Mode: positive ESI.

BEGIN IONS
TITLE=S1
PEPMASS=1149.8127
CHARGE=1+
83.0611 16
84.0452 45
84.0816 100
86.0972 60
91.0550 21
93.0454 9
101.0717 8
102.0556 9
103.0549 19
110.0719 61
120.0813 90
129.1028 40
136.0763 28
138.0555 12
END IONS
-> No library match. No formula scored well. Low-mass fragments fit 138.0555 C7H8NO2+, 136.0763 C8H10NO+, 129.1028 C6H13N2O+, 120.0813 C8H10N+, 110.0719 C5H8N3+, 103.0549 C8H7+, 102.0556 C4H8NO2+, 101.0717 C4H9N2O+, 93.0454 C5H5N2+, 91.0550 C7H7+, 86.0972 C5H12N+, 84.0816 C5H10N+, 84.0452 C4H6NO+, 83.0611 C4H7N2+. Often a marker: 136.0763 (tyrosine immonium), 120.0813 (phenylalanine immonium), 110.0719 (histidine immonium); isomers are possible. RT = 2.6 min

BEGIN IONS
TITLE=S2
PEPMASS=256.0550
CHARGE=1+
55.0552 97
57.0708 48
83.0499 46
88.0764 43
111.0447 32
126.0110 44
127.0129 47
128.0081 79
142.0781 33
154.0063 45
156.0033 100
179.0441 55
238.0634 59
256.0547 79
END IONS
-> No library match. No formula scored well. Losses from the precursor: C5H7NO3 to 127.0129. Low-mass fragments fit 55.0552 C4H7+. RT = 2.6 min

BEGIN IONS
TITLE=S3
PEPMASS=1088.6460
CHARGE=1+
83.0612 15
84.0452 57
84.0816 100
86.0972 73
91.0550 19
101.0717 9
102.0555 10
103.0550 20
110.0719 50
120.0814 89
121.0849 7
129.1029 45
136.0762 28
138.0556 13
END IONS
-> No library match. No formula scored well. Low-mass fragments fit 138.0556 C7H8NO2+, 129.1029 C6H13N2O+, 120.0814 C8H10N+, 110.0719 C5H8N3+, 103.0550 C8H7+, 102.0555 C4H8NO2+, 101.0717 C4H9N2O+, 91.0550 C7H7+, 86.0972 C5H12N+, 84.0816 C5H10N+, 84.0452 C4H6NO+, 83.0612 C4H7N2+. Often a marker: 120.0814 (phenylalanine immonium), 110.0719 (histidine immonium), 91.0550 (benzyl or tropylium); isomers are possible. RT = 2.7 min

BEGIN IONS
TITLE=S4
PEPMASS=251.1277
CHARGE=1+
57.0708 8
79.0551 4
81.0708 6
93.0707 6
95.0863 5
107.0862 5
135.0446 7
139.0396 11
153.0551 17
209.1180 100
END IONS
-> C14H19O4+; most likely C14H18O4 as [M+H]+. No structure assigned. RT = 2.8 min.
Annotated peaks: 57.0708: C4H9+; 79.0551: C6H7+; 81.0708: C6H9+; 93.0707: C7H9+; 95.0863: C7H11+; 107.0862: C8H11+; 135.0446: C8H7O2+; 139.0396: C7H7O3+; 153.0551: C8H9O3+; 209.1180: C12H17O3+

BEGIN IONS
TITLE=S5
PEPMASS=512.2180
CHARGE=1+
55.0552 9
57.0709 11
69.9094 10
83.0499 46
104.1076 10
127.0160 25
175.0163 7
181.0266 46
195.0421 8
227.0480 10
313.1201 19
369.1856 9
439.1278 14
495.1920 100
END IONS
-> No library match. Candidate ion formulas, none certain: C26H34F3NO4P+ 0.15. Low-mass fragments fit 104.1076 C5H14NO+, 83.0499 C5H7O+, 57.0709 C4H9+, 55.0552 C4H7+. RT = 2.9 min

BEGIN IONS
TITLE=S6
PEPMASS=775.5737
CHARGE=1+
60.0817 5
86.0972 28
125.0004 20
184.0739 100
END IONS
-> C45H80N2O6P+; most likely C45H79N2O6P as [M+H]+. No structure assigned. RT = 3.5 min.
Annotated peaks: 60.0817: C3H10N+; 86.0972: C5H12N+; 125.0004: C2H6O4P+; 184.0739: C5H15NO4P+

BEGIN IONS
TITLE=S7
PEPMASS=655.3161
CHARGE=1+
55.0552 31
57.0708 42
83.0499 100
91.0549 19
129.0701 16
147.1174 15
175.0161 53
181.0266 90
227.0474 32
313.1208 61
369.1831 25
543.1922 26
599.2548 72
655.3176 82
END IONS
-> Ion formula probably C33H53O9P2+. RT = 3.7 min.
Possible structures for C33H52O9P2 [M+H]+ (probability): CC(C)(C)c1ccc(OP(=O)(O)OCC2(CO)COP(=O)(Oc3ccc(C(C)(C)C)cc3C(C)(C)C)OC2)c(C(C)(C)C)c1 (in silico): 13%; none of these: 87%
Annotated peaks: 55.0552: C4H7+; 57.0708: C4H9+; 83.0499: C5H7O+; 91.0549: C7H7+; 129.0701: C10H9+; 147.1174: C11H15+; 175.0161: C6H8O4P+; 181.0266: C5H10O5P+; 227.0474: C10H12O4P+; 313.1208: C15H22O5P+; 543.1922: C25H37O9P2+; 599.2548: C29H45O9P2+; 655.3176: C33H53O9P2+ (precursor)

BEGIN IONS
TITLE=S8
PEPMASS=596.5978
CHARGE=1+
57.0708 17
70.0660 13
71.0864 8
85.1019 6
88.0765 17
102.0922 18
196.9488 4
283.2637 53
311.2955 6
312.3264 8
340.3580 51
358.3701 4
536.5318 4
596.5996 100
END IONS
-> Ion formula C38H78NO3+; adduct and structure open. RT = 4.0 min

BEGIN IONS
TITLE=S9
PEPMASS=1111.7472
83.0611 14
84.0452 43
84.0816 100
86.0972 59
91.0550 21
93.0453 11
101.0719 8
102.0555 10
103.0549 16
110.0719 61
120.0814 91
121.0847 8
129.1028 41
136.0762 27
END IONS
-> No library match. No formula scored well. Low-mass fragments fit 129.1028 C6H13N2O+, 120.0814 C8H10N+, 110.0719 C5H8N3+, 103.0549 C8H7+, 102.0555 C4H8NO2+, 101.0719 C4H9N2O+, 93.0453 C5H5N2+, 91.0550 C7H7+, 86.0972 C5H12N+, 84.0816 C5H10N+, 84.0452 C4H6NO+, 83.0611 C4H7N2+. Often a marker: 120.0814 (phenylalanine immonium), 110.0719 (histidine immonium), 91.0550 (benzyl or tropylium); isomers are possible. RT = 6.0 min

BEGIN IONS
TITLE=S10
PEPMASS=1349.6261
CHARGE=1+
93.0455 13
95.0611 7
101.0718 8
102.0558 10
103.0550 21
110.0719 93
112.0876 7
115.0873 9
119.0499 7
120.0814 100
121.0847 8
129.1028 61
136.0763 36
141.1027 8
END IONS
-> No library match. No formula scored well. Low-mass fragments fit 136.0763 C8H10NO+, 129.1028 C6H13N2O+, 120.0814 C8H10N+, 115.0873 C5H11N2O+, 112.0876 C5H10N3+, 110.0719 C5H8N3+, 103.0550 C8H7+, 102.0558 C4H8NO2+, 101.0718 C4H9N2O+, 95.0611 C5H7N2+, 93.0455 C5H5N2+. Often a marker: 136.0763 (tyrosine immonium), 120.0814 (phenylalanine immonium), 110.0719 (histidine immonium); isomers are possible. RT = 6.0 min

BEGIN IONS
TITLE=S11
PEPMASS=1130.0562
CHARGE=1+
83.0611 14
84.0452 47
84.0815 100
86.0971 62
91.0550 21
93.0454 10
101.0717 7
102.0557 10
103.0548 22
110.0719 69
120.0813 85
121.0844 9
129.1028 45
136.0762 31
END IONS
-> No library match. No formula scored well. Low-mass fragments fit 136.0762 C8H10NO+, 129.1028 C6H13N2O+, 120.0813 C8H10N+, 110.0719 C5H8N3+, 103.0548 C8H7+, 102.0557 C4H8NO2+, 101.0717 C4H9N2O+, 93.0454 C5H5N2+, 91.0550 C7H7+, 86.0971 C5H12N+, 84.0815 C5H10N+, 84.0452 C4H6NO+, 83.0611 C4H7N2+. Often a marker: 136.0762 (tyrosine immonium), 120.0813 (phenylalanine immonium), 110.0719 (histidine immonium); isomers are possible. RT = 6.0 min

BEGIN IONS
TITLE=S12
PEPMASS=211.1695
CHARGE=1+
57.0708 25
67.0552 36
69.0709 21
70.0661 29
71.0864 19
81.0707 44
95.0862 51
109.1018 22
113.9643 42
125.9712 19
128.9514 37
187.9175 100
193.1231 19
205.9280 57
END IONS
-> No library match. No formula scored well. Low-mass fragments fit 109.1018 C8H13+, 95.0862 C7H11+, 81.0707 C6H9+, 71.0864 C5H11+, 69.0709 C5H9+, 67.0552 C5H7+, 57.0708 C4H9+. RT = 6.5 min

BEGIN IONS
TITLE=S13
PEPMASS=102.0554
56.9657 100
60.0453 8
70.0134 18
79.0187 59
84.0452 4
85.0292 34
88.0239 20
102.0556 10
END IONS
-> Ion formula probably C4H8NO2+. Much of the strong signal is not assigned to this ion. RT = 6.7 min

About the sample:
Organism: Mus musculus
MS platform: Q Exactive Plus
Preparation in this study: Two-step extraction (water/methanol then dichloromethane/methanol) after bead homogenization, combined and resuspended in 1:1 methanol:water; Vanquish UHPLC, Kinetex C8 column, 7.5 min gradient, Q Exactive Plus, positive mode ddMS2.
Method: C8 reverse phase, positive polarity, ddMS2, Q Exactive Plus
Health: influenza
Material: plasma
Latitude and longitude as deposited: 35.19 N, 97.44 W
Treatment: influenza A virus infection
Extract: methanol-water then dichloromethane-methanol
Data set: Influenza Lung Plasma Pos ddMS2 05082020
